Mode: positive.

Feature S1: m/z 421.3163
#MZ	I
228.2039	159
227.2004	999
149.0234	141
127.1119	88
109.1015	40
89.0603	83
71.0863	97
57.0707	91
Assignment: By mass alone: 89.0603 C4H9O2+, 71.0863 C5H11+, 57.0707 C4H9+. It comes off at 1815 s.

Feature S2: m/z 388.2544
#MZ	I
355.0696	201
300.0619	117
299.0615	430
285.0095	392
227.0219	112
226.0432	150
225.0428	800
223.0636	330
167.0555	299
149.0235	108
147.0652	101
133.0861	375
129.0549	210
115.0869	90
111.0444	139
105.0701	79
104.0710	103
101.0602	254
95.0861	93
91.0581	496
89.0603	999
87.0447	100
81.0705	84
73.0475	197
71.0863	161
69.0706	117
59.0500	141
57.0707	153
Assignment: By mass alone: 129.0549 C6H9O3+, 111.0444 C6H7O2+, 101.0602 C5H9O2+, 89.0603 C4H9O2+, 71.0863 C5H11+, 69.0706 C5H9+, 59.0500 C3H7O+, 57.0707 C4H9+. It comes off at 1811 s.

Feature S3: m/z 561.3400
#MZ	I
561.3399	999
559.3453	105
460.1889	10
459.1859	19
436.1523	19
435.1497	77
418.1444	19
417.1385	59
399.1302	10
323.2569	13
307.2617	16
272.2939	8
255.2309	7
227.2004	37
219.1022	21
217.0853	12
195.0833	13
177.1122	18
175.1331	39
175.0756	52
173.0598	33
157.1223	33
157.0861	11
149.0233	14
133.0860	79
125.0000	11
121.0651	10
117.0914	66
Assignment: By mass alone: 121.0651 C8H9O+, 117.0914 C6H13O2+. It comes off at 1813 s.

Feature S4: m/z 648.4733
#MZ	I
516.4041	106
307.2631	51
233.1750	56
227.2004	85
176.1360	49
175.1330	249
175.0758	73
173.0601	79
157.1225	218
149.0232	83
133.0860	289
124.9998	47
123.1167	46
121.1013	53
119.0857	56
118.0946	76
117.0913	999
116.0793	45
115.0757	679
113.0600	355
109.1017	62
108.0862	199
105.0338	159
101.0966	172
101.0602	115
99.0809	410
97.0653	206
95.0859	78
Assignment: By mass alone: 117.0913 C6H13O2+, 115.0757 C6H11O2+, 113.0600 C6H9O2+, 101.0966 C6H13O+, 101.0602 C5H9O2+, 99.0809 C6H11O+, 97.0653 C6H9O+, 95.0859 C7H11+. It comes off at 1816 s.

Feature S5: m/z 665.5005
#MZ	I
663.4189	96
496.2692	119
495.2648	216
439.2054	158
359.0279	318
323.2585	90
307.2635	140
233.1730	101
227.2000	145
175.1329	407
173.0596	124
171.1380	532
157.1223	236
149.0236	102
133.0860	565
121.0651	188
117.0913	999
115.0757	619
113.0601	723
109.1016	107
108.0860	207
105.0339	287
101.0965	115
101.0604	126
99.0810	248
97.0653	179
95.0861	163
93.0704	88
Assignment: By mass alone: 121.0651 C8H9O+, 117.0913 C6H13O2+, 115.0757 C6H11O2+, 113.0601 C6H9O2+, 101.0604 C5H9O2+, 99.0810 C6H11O+, 97.0653 C6H9O+, 95.0861 C7H11+. It comes off at 1813 s.

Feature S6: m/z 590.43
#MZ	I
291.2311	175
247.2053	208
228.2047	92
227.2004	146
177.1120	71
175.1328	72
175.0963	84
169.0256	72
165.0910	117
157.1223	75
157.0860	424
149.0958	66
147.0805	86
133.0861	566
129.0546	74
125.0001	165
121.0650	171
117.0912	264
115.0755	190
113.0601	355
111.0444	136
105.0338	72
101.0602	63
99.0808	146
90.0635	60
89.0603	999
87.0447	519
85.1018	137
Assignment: By mass alone: 121.0650 C8H9O+, 117.0912 C6H13O2+, 113.0601 C6H9O2+, 111.0444 C6H7O2+, 99.0808 C6H11O+, 89.0603 C4H9O2+, 87.0447 C4H7O2+, 85.1018 C6H13+. It comes off at 1814 s.

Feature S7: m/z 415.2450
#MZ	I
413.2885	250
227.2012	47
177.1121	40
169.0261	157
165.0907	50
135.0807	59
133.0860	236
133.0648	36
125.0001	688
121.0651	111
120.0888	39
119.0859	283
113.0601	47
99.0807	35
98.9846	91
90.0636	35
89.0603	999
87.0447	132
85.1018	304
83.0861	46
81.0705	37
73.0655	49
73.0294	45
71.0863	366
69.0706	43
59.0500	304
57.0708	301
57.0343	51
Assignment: By mass alone: 121.0651 C8H9O+, 119.0859 C9H11+, 89.0603 C4H9O2+, 87.0447 C4H7O2+, 85.1018 C6H13+, 71.0863 C5H11+, 59.0500 C3H7O+, 57.0708 C4H9+. It comes off at 1816 s.

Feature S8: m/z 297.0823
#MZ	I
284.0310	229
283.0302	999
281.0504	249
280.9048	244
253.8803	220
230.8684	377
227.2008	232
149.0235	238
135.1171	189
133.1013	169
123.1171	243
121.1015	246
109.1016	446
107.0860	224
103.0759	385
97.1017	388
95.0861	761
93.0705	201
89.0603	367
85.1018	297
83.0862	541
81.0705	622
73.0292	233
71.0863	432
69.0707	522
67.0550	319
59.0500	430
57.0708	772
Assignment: By mass alone: 103.0759 C5H11O2+, 95.0861 C7H11+, 83.0862 C6H11+, 81.0705 C6H9+, 71.0863 C5H11+, 69.0707 C5H9+, 59.0500 C3H7O+, 57.0708 C4H9+. It comes off at 1818 s.

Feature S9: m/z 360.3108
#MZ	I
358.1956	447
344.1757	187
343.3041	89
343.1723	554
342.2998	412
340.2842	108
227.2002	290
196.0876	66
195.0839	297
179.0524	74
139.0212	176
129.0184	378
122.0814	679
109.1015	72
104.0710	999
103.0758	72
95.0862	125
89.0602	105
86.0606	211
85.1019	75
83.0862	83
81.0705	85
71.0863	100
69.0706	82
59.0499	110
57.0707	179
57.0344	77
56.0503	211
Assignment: By mass alone: 122.0814 C4H12NO3+, 104.0710 C4H10NO2+, 95.0862 C7H11+, 89.0602 C4H9O2+, 86.0606 C4H8NO+, 59.0499 C3H7O+, 57.0707 C4H9+, 56.0503 C3H6N+. It comes off at 1816 s.

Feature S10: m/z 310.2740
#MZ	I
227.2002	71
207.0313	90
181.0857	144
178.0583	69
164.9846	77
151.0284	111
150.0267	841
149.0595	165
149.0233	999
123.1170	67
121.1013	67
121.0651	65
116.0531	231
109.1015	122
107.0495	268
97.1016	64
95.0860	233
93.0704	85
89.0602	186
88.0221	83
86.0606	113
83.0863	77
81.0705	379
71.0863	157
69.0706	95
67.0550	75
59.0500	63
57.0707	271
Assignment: By mass alone: 109.1015 C8H13+, 107.0495 C7H7O+, 95.0860 C7H11+, 89.0602 C4H9O2+, 86.0606 C4H8NO+, 81.0705 C6H9+, 71.0863 C5H11+, 57.0707 C4H9+. It comes off at 1817 s.

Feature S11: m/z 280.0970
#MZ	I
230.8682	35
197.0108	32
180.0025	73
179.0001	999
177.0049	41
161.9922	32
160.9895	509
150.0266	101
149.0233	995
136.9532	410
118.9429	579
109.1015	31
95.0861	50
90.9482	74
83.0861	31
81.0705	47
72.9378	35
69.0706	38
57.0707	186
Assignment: By mass alone: 95.0861 C7H11+, 57.0707 C4H9+. It comes off at 1809 s.

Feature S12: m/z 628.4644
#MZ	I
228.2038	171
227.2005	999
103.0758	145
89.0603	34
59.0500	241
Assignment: By mass alone: 103.0758 C5H11O2+, 59.0500 C3H7O+. It comes off at 1812 s.

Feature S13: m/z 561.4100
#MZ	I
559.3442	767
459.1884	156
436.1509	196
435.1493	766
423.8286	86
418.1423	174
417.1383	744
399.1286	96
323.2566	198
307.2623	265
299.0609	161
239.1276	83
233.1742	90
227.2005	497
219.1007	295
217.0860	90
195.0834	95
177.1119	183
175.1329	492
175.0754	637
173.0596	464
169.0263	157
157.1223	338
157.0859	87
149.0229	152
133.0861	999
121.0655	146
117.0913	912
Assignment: By mass alone: 121.0655 C8H9O+, 117.0913 C6H13O2+. It comes off at 1814 s.

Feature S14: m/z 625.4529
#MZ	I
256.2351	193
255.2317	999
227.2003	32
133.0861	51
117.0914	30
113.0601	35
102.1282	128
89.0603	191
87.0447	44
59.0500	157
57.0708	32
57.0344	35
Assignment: By mass alone: 102.1282 C6H16N+, 89.0603 C4H9O2+, 59.0500 C3H7O+. It comes off at 1818 s.

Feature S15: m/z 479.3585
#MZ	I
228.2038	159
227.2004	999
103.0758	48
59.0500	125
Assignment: By mass alone: 59.0500 C3H7O+. It comes off at 1814 s.

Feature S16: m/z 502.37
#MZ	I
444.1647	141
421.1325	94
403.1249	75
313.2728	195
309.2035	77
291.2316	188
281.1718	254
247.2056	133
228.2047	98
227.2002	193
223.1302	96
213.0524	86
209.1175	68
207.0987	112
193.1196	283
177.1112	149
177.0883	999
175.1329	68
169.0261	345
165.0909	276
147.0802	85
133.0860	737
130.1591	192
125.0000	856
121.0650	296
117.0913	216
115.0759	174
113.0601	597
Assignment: By mass alone: 130.1591 C8H20N+, 117.0913 C6H13O2+, 115.0759 C6H11O2+, 113.0601 C6H9O2+. It comes off at 1810 s.

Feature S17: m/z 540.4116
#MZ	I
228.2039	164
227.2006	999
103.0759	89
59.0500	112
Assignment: By mass alone: 103.0759 C5H11O2+, 59.0500 C3H7O+. It comes off at 1809 s.

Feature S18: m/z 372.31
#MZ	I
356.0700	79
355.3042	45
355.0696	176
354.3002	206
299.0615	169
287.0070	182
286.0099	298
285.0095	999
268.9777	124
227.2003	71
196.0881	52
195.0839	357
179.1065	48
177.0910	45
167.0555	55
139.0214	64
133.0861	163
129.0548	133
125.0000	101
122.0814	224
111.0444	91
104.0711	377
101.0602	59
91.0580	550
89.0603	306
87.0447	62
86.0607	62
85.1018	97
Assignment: By mass alone: 122.0814 C4H12NO3+, 111.0444 C6H7O2+, 104.0711 C4H10NO2+, 101.0602 C5H9O2+, 89.0603 C4H9O2+, 87.0447 C4H7O2+, 86.0607 C4H8NO+, 85.1018 C6H13+. It comes off at 1812 s.

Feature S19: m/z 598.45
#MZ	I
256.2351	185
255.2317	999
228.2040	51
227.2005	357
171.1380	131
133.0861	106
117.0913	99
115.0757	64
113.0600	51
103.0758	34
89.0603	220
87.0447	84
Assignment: By mass alone: 117.0913 C6H13O2+, 115.0757 C6H11O2+, 113.0600 C6H9O2+, 89.0603 C4H9O2+, 87.0447 C4H7O2+. It comes off at 1817 s.

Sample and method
Sample origin: Theonella swinhoei
Acquired on: Q Exactive
Preparation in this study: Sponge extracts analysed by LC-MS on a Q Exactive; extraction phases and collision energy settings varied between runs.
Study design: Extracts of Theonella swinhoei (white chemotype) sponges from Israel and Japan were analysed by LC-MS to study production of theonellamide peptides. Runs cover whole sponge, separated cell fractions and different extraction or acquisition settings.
Data set: Theonella swinhoei (white chemotype)
Repository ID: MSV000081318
